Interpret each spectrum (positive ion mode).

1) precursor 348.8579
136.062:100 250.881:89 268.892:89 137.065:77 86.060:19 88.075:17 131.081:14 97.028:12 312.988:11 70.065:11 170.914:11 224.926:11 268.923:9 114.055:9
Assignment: Neutral losses: H3PO4 to 250.881. Fragments with one fitting formula: 136.062 C5H6N5+, 131.081 C5H11N2O2+, 114.055 C5H8NO2+, 97.028 C5H5O2+, 88.075 C4H10NO+, 86.060 C4H8NO+, 70.065 C4H8N+. Elutes at 51 s.

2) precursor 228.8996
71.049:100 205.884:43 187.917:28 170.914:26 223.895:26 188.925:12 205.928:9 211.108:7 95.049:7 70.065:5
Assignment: Reads as inorganic or metal-containing ion. Elutes at 51 s.

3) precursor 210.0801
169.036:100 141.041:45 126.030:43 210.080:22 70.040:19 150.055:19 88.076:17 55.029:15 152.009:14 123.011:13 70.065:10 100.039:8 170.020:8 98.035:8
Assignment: Fragments with one fitting formula: 88.076 C4H10NO+, 70.065 C4H8N+, 70.040 C2H4N3+, 55.029 C2H3N2+. Elutes at 52 s.

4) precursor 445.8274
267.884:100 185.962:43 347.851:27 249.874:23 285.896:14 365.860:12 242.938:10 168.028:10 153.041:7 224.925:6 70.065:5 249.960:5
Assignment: Reads as inorganic or metal-containing ion. Elutes at 52 s.

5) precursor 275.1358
70.065:100[C4H8N+] 175.119:34[C6H15N4O2+ loss of C4H4O3] 116.071:25[C5H10NO2+ loss of C5H9N3O3] 112.087:24[C5H10N3+ loss of C5H9NO5] 60.056:17 95.060:17[C5H7N2+ loss of C5H12N2O5] 100.039:17[C4H6NO2+ loss of C6H13N3O3] 71.049:16[C4H7O+] 115.087:13[C5H11N2O+ loss of C5H8N2O4] 158.093:12[C6H12N3O2+ loss of C4H7NO3] 275.137:11[C10H19N4O5+ precursor] 140.082:10[C6H10N3O+ loss of C4H9NO4] 72.081:9[C4H10N+] 152.071:7[C8H10NO2+ loss of C2H9N3O3]
Assignment: [M+H]+ of C10H18N4O5; a weak lead is 5-carbamimidamido-2-(3-carboxypropanoylamino)pentanoic acid, NC(N)=NCCCC(NC(=O)CCC(=O)O)C(=O)O or something close to it. Likely class: Carboxylic acids and derivatives. Elutes at 54 s.
Ranked candidates for C10H18N4O5 [M+H]+: 5-carbamimidamido-2-(3-carboxypropanoylamino)pentanoic acid, NC(N)=NCCCC(NC(=O)CCC(=O)O)C(=O)O: 0.12 | not listed: 0.88

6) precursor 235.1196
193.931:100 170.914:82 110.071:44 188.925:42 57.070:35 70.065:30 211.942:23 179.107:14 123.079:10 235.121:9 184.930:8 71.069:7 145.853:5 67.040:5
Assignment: Ion formula C11H15N4O2+; adduct and structure open. Some main peaks are unassigned, so the spectrum may be mixed. Elutes at 55 s.

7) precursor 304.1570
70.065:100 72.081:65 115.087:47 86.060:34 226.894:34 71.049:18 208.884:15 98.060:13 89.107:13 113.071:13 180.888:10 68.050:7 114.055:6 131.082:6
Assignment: Fragments with one fitting formula: 114.055 C5H8NO2+, 98.060 C5H8NO+, 89.107 C4H13N2+, 86.060 C4H8NO+, 72.081 C4H10N+, 71.049 C4H7O+, 70.065 C4H8N+, 68.050 C4H6N+. Elutes at 59 s.

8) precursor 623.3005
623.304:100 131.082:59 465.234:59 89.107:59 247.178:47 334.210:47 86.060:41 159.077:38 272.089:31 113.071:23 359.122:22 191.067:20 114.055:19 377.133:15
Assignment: Fragments with one fitting formula: 159.077 C6H11N2O3+, 131.082 C5H11N2O2+, 114.055 C5H8NO2+, 113.071 C5H9N2O+, 89.107 C4H13N2+, 86.060 C4H8NO+. Elutes at 63 s.

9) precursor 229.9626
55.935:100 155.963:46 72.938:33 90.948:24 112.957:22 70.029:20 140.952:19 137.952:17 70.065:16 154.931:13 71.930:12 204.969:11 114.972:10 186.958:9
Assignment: Reads as inorganic or metal-containing ion. Elutes at 66 s.

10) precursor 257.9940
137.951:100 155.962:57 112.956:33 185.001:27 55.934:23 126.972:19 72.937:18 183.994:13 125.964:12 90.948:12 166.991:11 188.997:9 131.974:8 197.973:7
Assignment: Reads as inorganic or metal-containing ion. Elutes at 67 s.

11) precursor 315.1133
122.071:100[C6H8N3+ loss of C6H11NO4S] 139.098:36[C6H11N4+ loss of C6H8O4S] 251.097:26[C11H15N4OS+ loss of CH2O2 + H2O] 210.070:23[C9H12N3OS+ loss of C3H7NO3] 131.016:15[C5H7O2S+ loss of C7H12N4O2] 167.093:10[C7H11N4O+ loss of C5H8O3S] 81.045:9[C4H5N2+] 220.079:8 269.108:7 138.066:6[C6H8N3O+ loss of C6H11NO3S] 140.082:6[C6H10N3O+ loss of C6H9NO3S] 192.060:4[C9H10N3S+ loss of C3H9NO4] 123.079:4
Assignment: Best ion formula, uncertain: C12H19N4O4S+. Elutes at 68 s.
Ranked candidates for C12H18N4O4S [M+H]+: CC(=C(CCO)S(=O)O)N(C=O)Cc1cnc(C)nc1N: 0.12 | not listed: 0.88

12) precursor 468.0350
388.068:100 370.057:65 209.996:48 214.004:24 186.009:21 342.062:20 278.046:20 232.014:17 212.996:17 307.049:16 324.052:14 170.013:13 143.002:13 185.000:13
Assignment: Neutral losses: HPO3 to 388.068, H3PO4 to 370.057. Elutes at 69 s.

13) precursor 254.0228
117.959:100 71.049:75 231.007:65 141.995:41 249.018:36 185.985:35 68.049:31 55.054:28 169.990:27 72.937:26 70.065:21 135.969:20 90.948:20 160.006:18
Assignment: Fragments with one fitting formula: 68.049 C4H6N+. Elutes at 70 s.

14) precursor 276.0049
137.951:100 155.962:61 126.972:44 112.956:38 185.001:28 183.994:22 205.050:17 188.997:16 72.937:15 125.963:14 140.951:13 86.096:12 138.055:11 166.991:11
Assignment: Reads as inorganic or metal-containing ion. Elutes at 70 s.

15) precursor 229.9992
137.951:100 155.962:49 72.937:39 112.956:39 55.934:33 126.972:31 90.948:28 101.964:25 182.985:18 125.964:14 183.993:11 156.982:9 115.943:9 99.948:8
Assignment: Reads as inorganic or metal-containing ion. Elutes at 71 s.

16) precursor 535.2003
131.082:100 86.061:33[C4H8NO+] 218.116:33[C11H14N4O+•] 159.078:30 300.086:26[C16H14NO5+] 359.123:21 282.076:15[C16H12NO4+] 114.056:15[C5H8NO2+] 191.068:15[C7H7N6O+] 331.128:12[C17H19N2O5+] 387.119:11 272.090:11[C13H12N4O3+•] 187.073:10[C8H7N6+] 295.107:10[C17H15N2O3+]
Assignment: Ion C19H31N6O12+, likely [M+H]+ of C19H30N6O12; structure open. Elutes at 73 s.
Ranked candidates for C19H30N6O12 [M+H]+: O=CNC(CCCN(O)C=O)C(=O)NC(C(=O)NC(CO)C(=O)NC1CCCN(O)C1=O)C(O)C(=O)O (in silico): 0.16 | not listed: 0.84

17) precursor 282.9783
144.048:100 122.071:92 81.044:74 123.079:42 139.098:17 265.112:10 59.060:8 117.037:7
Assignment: Fragments with one fitting formula: 81.044 C4H5N2+, 59.060 C2H7N2+. Elutes at 77 s.

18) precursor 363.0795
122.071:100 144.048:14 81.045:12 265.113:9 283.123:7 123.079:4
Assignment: Fragments with one fitting formula: 122.071 C6H8N3+, 81.045 C4H5N2+. Tentative formulas, best first: C15H16ClN6OS+ 0.42; C12H19N4O5S2+ 0.10. Elutes at 78 s.

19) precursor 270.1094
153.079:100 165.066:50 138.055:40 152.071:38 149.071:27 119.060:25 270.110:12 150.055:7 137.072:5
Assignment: Fragments with one fitting formula: 152.071 C8H10NO2+, 138.055 C7H8NO2+, 119.060 C7H7N2+. Tentative formulas, best first: C11H16N3O5+ 0.33. Elutes at 82 s.

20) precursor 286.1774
70.065:100[C4H8N+] 169.134:25[C9H17N2O+ loss of C4H7NO3] 72.081:10[C4H10N+]
Assignment: [M+H]+ of C13H23N3O4; a weak lead is Pro-Val-Ala, CC(NC(=O)C(NC(=O)C1CCCN1)C(C)C)C(=O)O or something close to it. Likely class: Carboxylic acids and derivatives. Elutes at 86 s.
Ranked candidates for C13H23N3O4 [M+H]+: Pro-Val-Ala, CC(NC(=O)C(NC(=O)C1CCCN1)C(C)C)C(=O)O: 0.69 | not listed: 0.31

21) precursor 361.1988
175.119:100[C6H15N4O2+ loss of C11H10N2O] 159.092:59[C10H11N2+] 70.065:36[C4H8N+] 361.200:22[C17H25N6O3+ precursor] 116.071:18[C5H10NO2+] 158.093:15[C6H12N3O2+] 132.081:15[C9H10N+] 187.145:14[C9H19N2O2+ loss of C8H6N4O] 198.088:13[C8H12N3O3+ loss of C9H13N3] 112.087:13[C5H10N3+] 100.050:12[C3H6N3O+] 147.076:12[C5H11N2O3+] 130.098:11[C5H12N3O+] 130.051:11[C5H8NO3+]
Assignment: [M+H]+ of C17H24N6O3; a weak lead is tryptophylarginine, NC(N)=NCCCC(NC(=O)C(N)Cc1c[nH]c2ccccc12)C(=O)O or something close to it. Likely class: Carboxylic acids and derivatives. Elutes at 88 s.
Ranked candidates for C17H24N6O3 [M+H]+: tryptophylarginine, NC(N)=NCCCC(NC(=O)C(N)Cc1c[nH]c2ccccc12)C(=O)O: 0.53 | N=C(N)NCCCC(N)C(=O)NC(Cc1c[nH]c2ccccc12)C(=O)O: 0.10 | not listed: 0.37

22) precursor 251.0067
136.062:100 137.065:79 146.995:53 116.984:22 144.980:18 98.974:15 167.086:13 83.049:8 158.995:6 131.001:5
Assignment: Unassigned. Elutes at 95 s.

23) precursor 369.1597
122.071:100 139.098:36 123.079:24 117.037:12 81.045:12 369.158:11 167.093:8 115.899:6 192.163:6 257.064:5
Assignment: Fragments with one fitting formula: 139.098 C6H11N4+, 122.071 C6H8N3+, 81.045 C4H5N2+. Tentative formulas, best first: C16H25N4O4S+ 0.18. Elutes at 98 s.

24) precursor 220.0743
134.060:100[C8H8NO+ loss of CH7ClO2] 106.065:83[C7H8N+ loss of C2H7ClO3] 142.042:81[C7H9ClN+ loss of C2H6O3] 79.054:62[C6H7+ loss of C3H8ClNO3] 170.037:55[C8H9ClNO+ loss of CH6O2] 107.073:45[C7H9N+•] 135.068:21[C8H9NO+•] 96.081:18[C6H10N+ loss of C3H5ClO3] 124.076:13[C7H10NO+ loss of C2H5ClO2] 143.026:13[C7H8ClO+ loss of C2H7NO2] 95.049:11[C6H7O+ loss of C3H8ClNO2] 140.026:11[C7H7ClN+ loss of C2H8O3] 107.049:9[C7H7O+ loss of C2H8ClNO2] 188.047:8[C8H11ClNO2+ loss of CH4O]
Assignment: Ion C9H15ClNO3+, likely [M+H]+ of C9H14ClNO3; structure open. Elutes at 99 s.

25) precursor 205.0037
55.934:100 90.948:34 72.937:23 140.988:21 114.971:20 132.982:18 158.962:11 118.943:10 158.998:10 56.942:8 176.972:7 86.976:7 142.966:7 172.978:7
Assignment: Reads as inorganic or metal-containing ion. Elutes at 101 s.

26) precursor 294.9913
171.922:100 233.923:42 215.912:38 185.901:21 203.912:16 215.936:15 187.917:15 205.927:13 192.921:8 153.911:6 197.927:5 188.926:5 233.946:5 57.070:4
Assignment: Reads as inorganic or metal-containing ion. Elutes at 104 s.

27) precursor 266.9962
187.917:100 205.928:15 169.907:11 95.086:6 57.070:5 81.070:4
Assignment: Reads as inorganic or metal-containing ion. Elutes at 104 s.

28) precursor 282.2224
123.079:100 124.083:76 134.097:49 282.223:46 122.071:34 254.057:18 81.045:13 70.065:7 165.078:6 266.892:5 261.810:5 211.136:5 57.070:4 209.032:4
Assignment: Best ion formula, uncertain: C20H28N+. Some main peaks are unassigned, so the spectrum may be mixed. Elutes at 108 s.

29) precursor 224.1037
150.055:100[C8H8NO2+ loss of C2H6N2O] 165.066:26[C8H9N2O2+ loss of C2H5NO] 119.060:22[C7H7N2+ loss of C3H7NO3] 94.065:13[C6H8N+ loss of C4H6N2O3] 122.060:7[C7H8NO+ loss of C3H6N2O2] 60.044:5[C2H6NO+ loss of C8H8N2O2] 106.065:4[C7H8N+ loss of C3H6N2O3] 149.072:4[C8H9N2O+ loss of C2H5NO2] 147.055:4[C8H7N2O+ loss of C2H7NO2]
Assignment: Ion C10H14N3O3+, likely [M+H]+ of C10H13N3O3; structure open. Elutes at 110 s.
Ranked candidates for C10H13N3O3 [M+H]+: CC(=O)NN=Cc1c(CO)cnc(C)c1O: 0.46 | not listed: 0.54

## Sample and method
Source: Burkholderia
Acquired on: Orbitrap ID-X
Genotype: empty vector control
Extract: butanol
Method: Orbitrap ID-X LC-MS/MS
Data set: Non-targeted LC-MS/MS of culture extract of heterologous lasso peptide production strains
